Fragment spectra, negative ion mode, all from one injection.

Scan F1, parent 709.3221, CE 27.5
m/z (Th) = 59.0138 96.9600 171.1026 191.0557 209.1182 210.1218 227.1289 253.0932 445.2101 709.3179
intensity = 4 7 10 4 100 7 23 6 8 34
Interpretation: A weak lead: MGDG 24:4;O4, C33H54O14, [M+Cl]-. Estimated probability 0.56.
Peak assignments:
  709.3179: C33H54ClO14- (precursor)
  445.2101: C21H33O10-
  253.0932: C9H17O8-
  227.1289: C12H19O4-
  209.1182: C12H17O3-
  191.0557: C7H11O6-
  171.1026: C9H15O3-
  59.0138: C2H3O2-

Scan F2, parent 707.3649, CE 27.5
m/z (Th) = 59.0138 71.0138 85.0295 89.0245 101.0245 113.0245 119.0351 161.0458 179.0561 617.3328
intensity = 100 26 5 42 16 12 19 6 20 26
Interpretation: Tentative composition C37H55O13-. Estimated probability 0.81.
Peak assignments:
  617.3328: C34H49O10- loss of C3H6O3
  179.0561: C6H11O6-
  161.0458: C6H9O5-
  119.0351: C4H7O4-
  113.0245: C5H5O3-
  101.0245: C4H5O3-
  89.0245: C3H5O3-
  85.0295: C4H5O2-
  71.0138: C3H3O2-
  59.0138: C2H3O2-

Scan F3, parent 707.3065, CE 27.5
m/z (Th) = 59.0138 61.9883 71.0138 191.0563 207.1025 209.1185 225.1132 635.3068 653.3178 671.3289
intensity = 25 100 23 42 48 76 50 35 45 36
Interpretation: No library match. No formula scored well. Low-mass fragments fit 71.0138 C3H3O2-, 59.0138 C2H3O2-.

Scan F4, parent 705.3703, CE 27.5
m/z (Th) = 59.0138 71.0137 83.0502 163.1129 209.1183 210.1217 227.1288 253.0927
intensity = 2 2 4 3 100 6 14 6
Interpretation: Tentative composition C34H57O15-. Estimated probability 0.51.
Peak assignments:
  253.0927: C9H17O8-
  227.1288: C12H19O4-
  209.1183: C12H17O3-

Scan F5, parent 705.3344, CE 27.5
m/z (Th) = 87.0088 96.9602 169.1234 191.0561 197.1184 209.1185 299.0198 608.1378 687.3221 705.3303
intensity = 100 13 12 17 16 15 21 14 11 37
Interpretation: Tentative composition C33H53O16-. Estimated probability 0.82.
Peak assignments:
  705.3303: C33H53O16- (precursor)
  209.1185: C12H17O3-
  197.1184: C11H17O3-
  191.0561: C7H11O6-
  169.1234: C10H17O2-
  87.0088: C3H3O3-

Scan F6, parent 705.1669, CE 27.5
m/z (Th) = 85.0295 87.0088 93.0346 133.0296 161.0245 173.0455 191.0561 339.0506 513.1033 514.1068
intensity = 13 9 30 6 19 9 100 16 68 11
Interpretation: Tentative composition C32H33O18-. Estimated probability 0.83.
Peak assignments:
  191.0561: C7H11O6-
  173.0455: C7H9O5-
  161.0245: C9H5O3-
  133.0296: C8H5O2-
  93.0346: C6H5O-
  87.0088: C3H3O3-
  85.0295: C4H5O2-

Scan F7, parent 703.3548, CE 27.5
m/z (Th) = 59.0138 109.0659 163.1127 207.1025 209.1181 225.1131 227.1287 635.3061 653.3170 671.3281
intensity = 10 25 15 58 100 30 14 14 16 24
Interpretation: Tentative composition C34H55O15-. Estimated probability 0.63.
Peak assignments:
  671.3281: C33H51O14- loss of CH4O
  227.1287: C12H19O4-
  225.1131: C12H17O4-
  209.1181: C12H17O3-
  207.1025: C12H15O3-
  163.1127: C11H15O-
  109.0659: C7H9O-
  59.0138: C2H3O2-

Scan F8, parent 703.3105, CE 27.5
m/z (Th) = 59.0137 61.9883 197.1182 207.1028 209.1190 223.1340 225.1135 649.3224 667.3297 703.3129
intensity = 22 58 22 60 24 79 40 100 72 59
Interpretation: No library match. No formula scored well. Low-mass fragments fit 59.0137 C2H3O2-.

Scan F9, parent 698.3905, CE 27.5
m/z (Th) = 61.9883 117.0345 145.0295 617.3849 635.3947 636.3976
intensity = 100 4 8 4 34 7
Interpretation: Tentative composition C39H56NO10-. Estimated probability 0.54.
Peak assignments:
  145.0295: C9H5O2-

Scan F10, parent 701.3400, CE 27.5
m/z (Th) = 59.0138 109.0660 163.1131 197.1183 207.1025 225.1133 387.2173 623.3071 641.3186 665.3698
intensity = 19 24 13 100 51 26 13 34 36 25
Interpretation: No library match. No formula scored well. Low-mass fragments fit 163.1131 C11H15O-, 109.0660 C7H9O-, 59.0138 C2H3O2-.

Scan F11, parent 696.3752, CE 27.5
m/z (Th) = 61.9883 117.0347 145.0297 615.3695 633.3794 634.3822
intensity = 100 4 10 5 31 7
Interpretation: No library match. Candidate ion formulas, none certain: C39H54NO10-, score 0.81. Under C39H54NO10-: fragment formulas: 145.0297 C9H5O2-, 117.0347 C8H5O-.

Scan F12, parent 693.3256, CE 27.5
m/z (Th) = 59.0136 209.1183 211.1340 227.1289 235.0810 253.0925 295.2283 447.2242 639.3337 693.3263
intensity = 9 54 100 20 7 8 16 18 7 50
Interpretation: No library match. No formula scored well. Low-mass fragments fit 59.0136 C2H3O2-.

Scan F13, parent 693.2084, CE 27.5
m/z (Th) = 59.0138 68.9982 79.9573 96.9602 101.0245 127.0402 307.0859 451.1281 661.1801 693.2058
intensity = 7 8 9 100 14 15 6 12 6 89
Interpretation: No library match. No formula scored well. Low-mass fragments fit 127.0402 C6H7O3-, 101.0245 C4H5O3-, 59.0138 C2H3O2-.

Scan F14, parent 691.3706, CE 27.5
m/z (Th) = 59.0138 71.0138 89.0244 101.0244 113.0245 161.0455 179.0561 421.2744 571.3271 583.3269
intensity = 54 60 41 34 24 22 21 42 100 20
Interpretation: The ion is C37H55O12-. Estimated probability 0.91.
Peak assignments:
  179.0561: C6H11O6-
  161.0455: C6H9O5-
  113.0245: C5H5O3-
  101.0244: C4H5O3-
  89.0244: C3H5O3-
  71.0138: C3H3O2-
  59.0138: C2H3O2-

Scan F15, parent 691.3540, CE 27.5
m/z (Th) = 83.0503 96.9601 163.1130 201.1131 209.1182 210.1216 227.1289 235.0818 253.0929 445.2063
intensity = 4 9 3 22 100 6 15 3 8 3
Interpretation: Tentative composition C33H55O15-. Estimated probability 0.51.
Peak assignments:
  253.0929: C9H17O8-
  227.1289: C12H19O4-
  209.1182: C12H17O3-
  201.1131: C10H17O4-
  83.0503: C5H7O-

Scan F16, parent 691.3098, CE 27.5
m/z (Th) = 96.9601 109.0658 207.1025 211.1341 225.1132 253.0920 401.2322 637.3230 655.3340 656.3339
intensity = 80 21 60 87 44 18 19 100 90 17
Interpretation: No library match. No formula scored well. Neutral losses: HCl to 655.3340. Low-mass fragments fit 109.0658 C7H9O-.

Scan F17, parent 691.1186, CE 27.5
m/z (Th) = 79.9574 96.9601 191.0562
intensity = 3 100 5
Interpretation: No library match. Candidate ion formulas, none certain: C27H31O19S-, score 0.53. Top candidate: [M-H]- of C27H32O19S. Under C27H31O19S-: assigned ions: 191.0562 C7H11O6-, 96.9601 HO4S-.

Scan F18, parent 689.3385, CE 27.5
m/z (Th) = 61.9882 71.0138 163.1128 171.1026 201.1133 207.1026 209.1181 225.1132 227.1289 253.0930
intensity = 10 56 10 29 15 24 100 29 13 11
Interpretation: Tentative composition C33H53O15-. Estimated probability 0.81.
Peak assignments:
  253.0930: C9H17O8-
  227.1289: C12H19O4-
  225.1132: C12H17O4-
  209.1181: C12H17O3-
  207.1026: C12H15O3-
  201.1133: C10H17O4-
  171.1026: C9H15O3-
  163.1128: C11H15O-
  71.0138: C3H3O2-

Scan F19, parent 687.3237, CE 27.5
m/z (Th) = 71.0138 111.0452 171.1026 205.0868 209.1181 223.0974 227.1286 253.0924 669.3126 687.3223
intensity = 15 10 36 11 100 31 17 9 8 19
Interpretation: Likely formula C33H52O15 ([M-H]-, ion C33H51O15-). Estimated probability 0.75.
Peak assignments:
  687.3223: C33H51O15- (precursor)
  669.3126: C33H49O14- loss of H2O
  227.1286: C12H19O4-
  223.0974: C12H15O4-
  209.1181: C12H17O3-
  205.0868: C12H13O3-
  171.1026: C9H15O3-
  111.0452: C6H7O2-
  71.0138: C3H3O2-

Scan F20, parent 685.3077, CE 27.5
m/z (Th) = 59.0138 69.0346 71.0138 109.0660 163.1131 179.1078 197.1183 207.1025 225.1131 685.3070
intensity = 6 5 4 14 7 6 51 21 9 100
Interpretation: Likely formula C33H50O15 ([M-H]-, ion C33H49O15-). Estimated probability 0.75.
Peak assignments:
  685.3070: C33H49O15- (precursor)
  225.1131: C12H17O4-
  207.1025: C12H15O3-
  197.1183: C11H17O3-
  179.1078: C11H15O2-
  163.1131: C11H15O-
  109.0660: C7H9O-
  71.0138: C3H3O2-
  69.0346: C4H5O-
  59.0138: C2H3O2-

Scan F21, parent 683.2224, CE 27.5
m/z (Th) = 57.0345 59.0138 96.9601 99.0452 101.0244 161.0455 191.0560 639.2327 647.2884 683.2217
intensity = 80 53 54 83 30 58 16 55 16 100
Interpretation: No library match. No formula scored well. Neutral losses: CO2 to 639.2327. Low-mass fragments fit 101.0244 C4H5O3-, 99.0452 C5H7O2-, 59.0138 C2H3O2-, 57.0345 C3H5O-.

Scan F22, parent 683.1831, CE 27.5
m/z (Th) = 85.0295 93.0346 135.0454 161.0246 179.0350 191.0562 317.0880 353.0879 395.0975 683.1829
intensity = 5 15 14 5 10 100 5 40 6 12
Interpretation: Likely formula C30H36O18 ([M-H]-, ion C30H35O18-). Estimated probability 0.86.
Peak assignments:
  683.1829: C30H35O18- (precursor)
  353.0879: C16H17O9-
  317.0880: C13H17O9-
  191.0562: C7H11O6-
  179.0350: C9H7O4-
  161.0246: C9H5O3-
  135.0454: C8H7O2-
  93.0346: C6H5O-
  85.0295: C4H5O2-

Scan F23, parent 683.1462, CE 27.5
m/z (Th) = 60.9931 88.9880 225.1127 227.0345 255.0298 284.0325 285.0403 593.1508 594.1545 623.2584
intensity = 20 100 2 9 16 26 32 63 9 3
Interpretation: Tentative composition C29H31O19-. Estimated probability 0.59.
Peak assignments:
  593.1508: C27H29O15- loss of C2H2O4
  285.0403: C15H9O6-
  284.0325: C15H8O6-•
  227.0345: C13H7O4-
  88.9880: C2HO4-
  60.9931: CHO3-

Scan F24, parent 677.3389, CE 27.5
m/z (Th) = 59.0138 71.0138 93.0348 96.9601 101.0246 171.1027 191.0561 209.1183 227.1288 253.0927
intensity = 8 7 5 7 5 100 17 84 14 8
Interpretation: Likely formula C32H54O15 ([M-H]-, ion C32H53O15-). Estimated probability 0.79.
Peak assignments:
  253.0927: C9H17O8-
  227.1288: C12H19O4-
  209.1183: C12H17O3-
  191.0561: C7H11O6-
  171.1027: C9H15O3-
  101.0246: C4H5O3-
  93.0348: C6H5O-
  71.0138: C3H3O2-
  59.0138: C2H3O2-

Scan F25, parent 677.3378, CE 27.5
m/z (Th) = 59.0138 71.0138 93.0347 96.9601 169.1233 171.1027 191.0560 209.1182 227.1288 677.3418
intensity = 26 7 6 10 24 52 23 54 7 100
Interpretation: Likely formula C32H54O15 ([M-H]-, ion C32H53O15-). Estimated probability 0.77.
Peak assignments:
  677.3418: C32H53O15- (precursor)
  227.1288: C12H19O4-
  209.1182: C12H17O3-
  191.0560: C7H11O6-
  171.1027: C9H15O3-
  169.1233: C10H17O2-
  93.0347: C6H5O-
  71.0138: C3H3O2-
  59.0138: C2H3O2-

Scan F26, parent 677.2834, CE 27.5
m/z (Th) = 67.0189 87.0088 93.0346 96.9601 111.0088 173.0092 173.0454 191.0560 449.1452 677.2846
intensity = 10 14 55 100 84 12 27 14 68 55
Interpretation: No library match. No formula scored well. Low-mass fragments fit 111.0088 C5H3O3-, 93.0346 C6H5O-, 87.0088 C3H3O3-, 67.0189 C4H3O-. Often a marker: 93.0346 (phenolate); isomers are possible.

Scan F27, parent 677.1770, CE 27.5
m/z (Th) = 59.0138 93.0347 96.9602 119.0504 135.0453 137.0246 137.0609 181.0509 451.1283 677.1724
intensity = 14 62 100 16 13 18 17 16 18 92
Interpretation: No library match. No formula scored well. Low-mass fragments fit 93.0347 C6H5O-, 59.0138 C2H3O2-. Often a marker: 93.0347 (phenolate); isomers are possible.

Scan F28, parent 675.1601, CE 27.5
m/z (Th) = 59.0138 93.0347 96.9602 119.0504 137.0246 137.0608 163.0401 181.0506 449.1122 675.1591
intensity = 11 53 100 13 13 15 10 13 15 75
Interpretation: Tentative composition C28H35O17S-. Estimated probability 0.61.
Peak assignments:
  675.1591: C28H35O17S- (precursor)
  449.1122: C18H25O11S-
  181.0506: C9H9O4-
  163.0401: C9H7O3-
  137.0608: C8H9O2-
  137.0246: C7H5O3-
  119.0504: C8H7O-
  96.9602: HO4S-
  93.0347: C6H5O-
  59.0138: C2H3O2-

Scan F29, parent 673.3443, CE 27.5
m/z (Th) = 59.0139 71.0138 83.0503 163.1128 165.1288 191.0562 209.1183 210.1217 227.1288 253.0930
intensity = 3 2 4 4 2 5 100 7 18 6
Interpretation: Tentative composition C33H53O14-. Estimated probability 0.75.
Peak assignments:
  253.0930: C9H17O8-
  227.1288: C12H19O4-
  209.1183: C12H17O3-
  191.0562: C7H11O6-
  83.0503: C5H7O-

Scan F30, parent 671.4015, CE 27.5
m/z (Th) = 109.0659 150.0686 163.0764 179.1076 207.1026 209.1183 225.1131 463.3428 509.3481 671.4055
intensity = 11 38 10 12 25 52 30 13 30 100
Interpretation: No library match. No formula scored well. Low-mass fragments fit 109.0659 C7H9O-.

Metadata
Study organism: Gardenia jasminoides
Acquired on: Q Exactive
Data set: Reference metabolome of Gardenia jasminoides, several tissues, redundant spectra removed
